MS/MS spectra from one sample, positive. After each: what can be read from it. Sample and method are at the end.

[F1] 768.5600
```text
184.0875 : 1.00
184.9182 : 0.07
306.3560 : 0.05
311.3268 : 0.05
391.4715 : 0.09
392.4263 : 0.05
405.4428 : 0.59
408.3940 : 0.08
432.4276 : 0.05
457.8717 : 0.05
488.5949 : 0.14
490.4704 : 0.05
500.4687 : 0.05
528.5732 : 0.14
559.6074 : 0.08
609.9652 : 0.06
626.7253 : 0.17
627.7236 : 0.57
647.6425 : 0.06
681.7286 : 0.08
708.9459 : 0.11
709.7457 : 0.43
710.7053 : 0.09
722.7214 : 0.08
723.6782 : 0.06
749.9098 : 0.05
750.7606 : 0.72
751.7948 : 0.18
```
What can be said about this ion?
Tentative composition C43H78NO10+. Some main peaks are unassigned, so the spectrum may be mixed. Retention time: 3062 s.

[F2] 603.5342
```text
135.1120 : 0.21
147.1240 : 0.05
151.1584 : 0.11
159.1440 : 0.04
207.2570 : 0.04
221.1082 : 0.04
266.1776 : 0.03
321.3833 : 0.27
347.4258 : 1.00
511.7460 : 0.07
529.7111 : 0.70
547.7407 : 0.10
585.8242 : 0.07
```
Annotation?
Tentative composition C39H71O4+. Retention time: 3064 s.

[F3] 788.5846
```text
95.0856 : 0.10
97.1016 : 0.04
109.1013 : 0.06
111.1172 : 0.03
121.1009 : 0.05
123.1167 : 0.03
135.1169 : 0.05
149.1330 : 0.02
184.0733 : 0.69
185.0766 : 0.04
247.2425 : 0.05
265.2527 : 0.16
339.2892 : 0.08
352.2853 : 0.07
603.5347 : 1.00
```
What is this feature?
Low-mass fragments fit 135.1169 C10H15+, 121.1009 C9H13+, 109.1013 C8H13+, 95.0856 C7H11+. Retention time: 3064 s.

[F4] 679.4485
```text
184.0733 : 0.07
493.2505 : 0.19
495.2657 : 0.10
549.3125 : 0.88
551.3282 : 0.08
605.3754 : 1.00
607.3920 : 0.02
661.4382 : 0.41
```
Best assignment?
Candidate ion formulas, none certain: C44H59N2O4+, score 0.15. Mass differences fit H2O to 661.4382. Retention time: 3065 s.

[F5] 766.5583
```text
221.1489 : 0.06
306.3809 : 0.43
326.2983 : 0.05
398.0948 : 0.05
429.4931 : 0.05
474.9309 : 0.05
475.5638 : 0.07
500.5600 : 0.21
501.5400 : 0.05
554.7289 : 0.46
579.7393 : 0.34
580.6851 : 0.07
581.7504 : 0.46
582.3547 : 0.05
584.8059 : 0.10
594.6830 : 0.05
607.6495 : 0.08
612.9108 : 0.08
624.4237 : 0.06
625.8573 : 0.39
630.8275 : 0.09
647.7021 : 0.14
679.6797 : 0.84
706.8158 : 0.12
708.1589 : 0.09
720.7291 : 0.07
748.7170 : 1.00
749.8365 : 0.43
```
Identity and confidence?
Tentative composition C40H81NO10P+. Some main peaks are unassigned, so the spectrum may be mixed. Retention time: 3067 s.

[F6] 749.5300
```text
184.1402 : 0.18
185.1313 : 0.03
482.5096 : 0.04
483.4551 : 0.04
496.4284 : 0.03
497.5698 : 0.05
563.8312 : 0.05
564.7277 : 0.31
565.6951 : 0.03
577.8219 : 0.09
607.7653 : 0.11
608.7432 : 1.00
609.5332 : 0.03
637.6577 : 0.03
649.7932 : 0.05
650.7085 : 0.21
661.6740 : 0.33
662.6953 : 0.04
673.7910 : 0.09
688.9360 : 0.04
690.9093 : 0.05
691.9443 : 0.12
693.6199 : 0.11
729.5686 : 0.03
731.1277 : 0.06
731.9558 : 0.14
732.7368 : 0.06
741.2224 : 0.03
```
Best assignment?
Tentative composition C40H78O10P+. This ion alone may not settle the call. Some main peaks are unassigned, so the spectrum may be mixed. Retention time: 3068 s.

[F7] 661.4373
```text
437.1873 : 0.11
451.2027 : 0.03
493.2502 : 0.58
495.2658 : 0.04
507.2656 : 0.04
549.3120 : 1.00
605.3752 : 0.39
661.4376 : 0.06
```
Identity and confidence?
Candidate ion formulas, none certain: C42H62O4P+, score 0.28. Mass differences fit C4H8 to 605.3752. Retention time: 3072 s.

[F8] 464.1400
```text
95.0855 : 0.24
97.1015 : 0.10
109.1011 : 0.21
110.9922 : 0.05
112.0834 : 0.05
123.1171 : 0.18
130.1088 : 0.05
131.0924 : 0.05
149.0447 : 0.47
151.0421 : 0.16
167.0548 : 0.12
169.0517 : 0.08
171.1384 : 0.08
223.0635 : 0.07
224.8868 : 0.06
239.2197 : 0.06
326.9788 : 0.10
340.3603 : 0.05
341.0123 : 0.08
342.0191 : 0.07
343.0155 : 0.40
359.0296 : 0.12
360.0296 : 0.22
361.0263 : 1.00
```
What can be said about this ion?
Low-mass fragments fit 123.1171 C9H15+, 109.1011 C8H13+, 97.1015 C7H13+, 95.0855 C7H11+. Retention time: 3077 s.

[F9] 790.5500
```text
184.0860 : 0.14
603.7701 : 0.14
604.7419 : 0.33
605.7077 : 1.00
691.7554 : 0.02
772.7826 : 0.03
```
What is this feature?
Tentative composition C42H79NO10P+. The selected precursor is its M+2 isotope peak. Retention time: 3079 s.

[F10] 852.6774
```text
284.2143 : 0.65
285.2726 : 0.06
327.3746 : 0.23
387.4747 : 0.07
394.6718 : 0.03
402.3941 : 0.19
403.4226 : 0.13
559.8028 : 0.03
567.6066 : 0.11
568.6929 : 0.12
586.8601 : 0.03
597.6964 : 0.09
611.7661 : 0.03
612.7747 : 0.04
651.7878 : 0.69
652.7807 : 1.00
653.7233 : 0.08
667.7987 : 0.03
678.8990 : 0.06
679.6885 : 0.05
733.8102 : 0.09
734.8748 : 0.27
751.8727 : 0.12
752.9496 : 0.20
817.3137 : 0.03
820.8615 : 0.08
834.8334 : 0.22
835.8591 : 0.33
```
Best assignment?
Ion formula C46H94NO12+; adduct and structure open. This scan alone may not settle the call. Some main peaks are unassigned, so the spectrum may be mixed. Retention time: 3081 s.

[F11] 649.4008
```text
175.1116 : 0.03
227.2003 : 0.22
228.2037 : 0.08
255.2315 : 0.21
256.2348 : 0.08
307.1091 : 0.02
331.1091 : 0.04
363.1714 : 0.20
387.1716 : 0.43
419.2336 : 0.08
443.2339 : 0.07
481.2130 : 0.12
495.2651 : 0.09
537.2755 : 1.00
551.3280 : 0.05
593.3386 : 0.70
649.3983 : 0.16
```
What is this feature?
Candidate ion formulas, none certain: C40H58O5P+, score 0.09. Mass differences fit C4H8 to 593.3386. Retention time: 3082 s.

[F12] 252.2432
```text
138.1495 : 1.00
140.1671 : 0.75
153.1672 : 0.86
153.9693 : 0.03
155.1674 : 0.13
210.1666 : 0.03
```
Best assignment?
Ion formula C15H30N3+; adduct and structure open. This scan alone may not settle the call. Some main peaks are unassigned, so the spectrum may be mixed. Retention time: 3086 s.

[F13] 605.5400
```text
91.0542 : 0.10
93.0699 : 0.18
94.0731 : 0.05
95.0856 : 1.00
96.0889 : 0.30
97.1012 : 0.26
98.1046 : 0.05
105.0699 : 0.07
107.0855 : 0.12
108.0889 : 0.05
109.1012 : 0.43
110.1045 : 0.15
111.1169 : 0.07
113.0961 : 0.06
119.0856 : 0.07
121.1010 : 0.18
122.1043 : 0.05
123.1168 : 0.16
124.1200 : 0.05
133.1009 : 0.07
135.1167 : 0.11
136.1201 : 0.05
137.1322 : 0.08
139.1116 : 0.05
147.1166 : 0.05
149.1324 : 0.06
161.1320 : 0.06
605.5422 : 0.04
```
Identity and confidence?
Low-mass fragments fit 161.1320 C12H17+, 149.1324 C11H17+, 137.1322 C10H17+, 135.1167 C10H15+, 133.1009 C10H13+, 123.1168 C9H15+, 121.1010 C9H13+, 119.0856 C9H11+, 111.1169 C8H15+, 109.1012 C8H13+, 107.0855 C8H11+, 105.0699 C8H9+, 97.1012 C7H13+, 95.0856 C7H11+, 93.0699 C7H9+, 91.0542 C7H7+. Retention time: 3103 s.

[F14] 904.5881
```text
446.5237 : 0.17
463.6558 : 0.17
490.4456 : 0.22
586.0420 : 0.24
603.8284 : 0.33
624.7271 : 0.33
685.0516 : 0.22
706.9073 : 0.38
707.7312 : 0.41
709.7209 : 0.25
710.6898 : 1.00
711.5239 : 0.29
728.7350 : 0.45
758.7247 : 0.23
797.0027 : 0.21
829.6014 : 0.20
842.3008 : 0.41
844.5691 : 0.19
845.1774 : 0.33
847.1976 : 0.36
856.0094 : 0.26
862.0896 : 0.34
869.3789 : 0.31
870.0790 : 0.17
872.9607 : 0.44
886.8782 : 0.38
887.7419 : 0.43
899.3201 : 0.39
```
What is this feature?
Tentative composition C47H87NO13P+. Some main peaks are unassigned, so the spectrum may be mixed. Retention time: 3119 s.

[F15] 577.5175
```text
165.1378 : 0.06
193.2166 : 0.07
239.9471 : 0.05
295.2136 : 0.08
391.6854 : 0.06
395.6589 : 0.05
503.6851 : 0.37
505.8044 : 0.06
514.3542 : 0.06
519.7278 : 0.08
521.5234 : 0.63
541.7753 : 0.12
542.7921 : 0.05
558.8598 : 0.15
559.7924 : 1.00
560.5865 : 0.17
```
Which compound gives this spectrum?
Ion formula C37H69O4+; adduct and structure open. This scan alone may not settle the call. Retention time: 3120 s.

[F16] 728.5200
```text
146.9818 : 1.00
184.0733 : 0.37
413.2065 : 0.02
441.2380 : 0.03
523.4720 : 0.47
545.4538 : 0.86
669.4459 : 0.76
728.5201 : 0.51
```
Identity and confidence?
Likely formula C38H76NO8P ([M+Na]+, ion C38H76NNaO8P+). Class: Glycerophospholipids. Retention time: 3122 s.
Peaks: 146.9818 C2H5NaO4P+; 669.4459 C35H67NaO8P+; 728.5201 precursor

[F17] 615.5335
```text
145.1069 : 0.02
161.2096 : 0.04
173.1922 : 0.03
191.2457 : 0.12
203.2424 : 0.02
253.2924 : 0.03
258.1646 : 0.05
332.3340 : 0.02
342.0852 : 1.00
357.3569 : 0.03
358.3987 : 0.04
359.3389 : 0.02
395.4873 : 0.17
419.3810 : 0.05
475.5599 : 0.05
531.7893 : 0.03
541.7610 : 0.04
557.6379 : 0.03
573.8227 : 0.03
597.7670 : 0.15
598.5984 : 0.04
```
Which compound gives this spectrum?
Tentative composition C40H71O4+. This scan alone may not settle the call. Some main peaks are unassigned, so the spectrum may be mixed. Retention time: 3126 s.

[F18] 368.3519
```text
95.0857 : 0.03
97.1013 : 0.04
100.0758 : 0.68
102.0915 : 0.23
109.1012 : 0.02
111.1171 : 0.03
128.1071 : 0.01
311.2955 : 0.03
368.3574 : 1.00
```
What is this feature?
Candidate ion formulas, none certain: C23H46NO2+, score 0.90. If right, neutral C23H45NO2, [M+H]+. Assuming C23H46NO2+: fragment formulas: 311.2955 C20H39O2+, 102.0915 C5H12NO+, 100.0758 C5H10NO+, 97.1013 C7H13+, 95.0857 C7H11+. Retention time: 3129 s.

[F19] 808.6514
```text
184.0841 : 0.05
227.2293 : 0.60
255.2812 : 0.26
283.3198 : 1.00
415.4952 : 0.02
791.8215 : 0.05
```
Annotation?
Ion formula C44H90NO11+; adduct and structure open. This scan alone may not settle the call. Some main peaks are unassigned, so the spectrum may be mixed. Retention time: 3134 s.

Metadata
Organism: Homo sapiens
Instrument: LTQ Orbitrap Velos
Material: primary human airway epithelial cells
Method: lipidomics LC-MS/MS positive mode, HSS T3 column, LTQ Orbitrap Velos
Treatment: mock infection
Time: 24 h
Project: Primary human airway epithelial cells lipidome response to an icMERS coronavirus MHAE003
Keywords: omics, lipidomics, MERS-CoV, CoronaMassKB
